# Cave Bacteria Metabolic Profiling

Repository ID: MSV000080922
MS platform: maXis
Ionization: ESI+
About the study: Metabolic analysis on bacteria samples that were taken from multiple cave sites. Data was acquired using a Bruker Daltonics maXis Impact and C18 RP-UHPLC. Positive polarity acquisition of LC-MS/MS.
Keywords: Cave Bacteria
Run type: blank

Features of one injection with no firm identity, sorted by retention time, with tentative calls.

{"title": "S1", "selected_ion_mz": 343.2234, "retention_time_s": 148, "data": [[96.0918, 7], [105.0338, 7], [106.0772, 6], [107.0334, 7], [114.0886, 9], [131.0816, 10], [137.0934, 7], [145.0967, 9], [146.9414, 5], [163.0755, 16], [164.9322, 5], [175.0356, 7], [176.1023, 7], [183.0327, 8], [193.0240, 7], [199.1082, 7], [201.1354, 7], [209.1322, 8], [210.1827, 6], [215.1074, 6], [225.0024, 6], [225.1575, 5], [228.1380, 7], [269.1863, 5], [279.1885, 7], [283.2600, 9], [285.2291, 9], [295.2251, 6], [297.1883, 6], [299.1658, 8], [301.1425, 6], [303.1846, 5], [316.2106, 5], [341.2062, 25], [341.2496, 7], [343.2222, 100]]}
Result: Formula candidates: C17H31N2O5+ (score 0.12, explains 72%). Losses from the precursor: HCN to 316.2106.

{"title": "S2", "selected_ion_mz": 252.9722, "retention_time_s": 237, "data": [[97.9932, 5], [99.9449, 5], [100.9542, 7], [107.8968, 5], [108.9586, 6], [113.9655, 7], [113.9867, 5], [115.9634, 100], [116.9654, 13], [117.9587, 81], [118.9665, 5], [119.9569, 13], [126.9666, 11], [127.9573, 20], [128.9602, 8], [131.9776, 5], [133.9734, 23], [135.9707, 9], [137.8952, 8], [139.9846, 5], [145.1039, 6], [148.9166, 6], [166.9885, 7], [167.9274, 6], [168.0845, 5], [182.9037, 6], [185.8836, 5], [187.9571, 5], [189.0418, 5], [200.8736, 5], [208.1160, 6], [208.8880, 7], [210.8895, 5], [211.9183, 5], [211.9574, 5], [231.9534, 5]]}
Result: Likely inorganic or metal-containing ion. A better scan would help confirm this. (p = 0.73)

{"title": "S3", "selected_ion_mz": 205.0853, "retention_time_s": 394, "data": [[103.0548, 21, "C8H7+"], [103.0710, 5], [105.0695, 10, "C8H9+"], [106.0711, 8], [117.9617, 10], [120.0499, 6], [121.0257, 7], [122.0324, 16], [137.0585, 8, "C8H9O2+"], [146.9703, 11], [149.0226, 100, "C8H5O3+"], [150.0321, 7], [153.0958, 11], [153.1401, 9], [162.1032, 9], [176.9792, 5], [191.0848, 11]]}
Result: Best ion formula, uncertain: C12H13O3+. (p = 0.73).
Possible structures for C12H14O4 [M+H-H2O]+ (probability): Diethyl phthalate, CCOC(=O)c1ccccc1C(=O)OCC: 16% | other: 84%
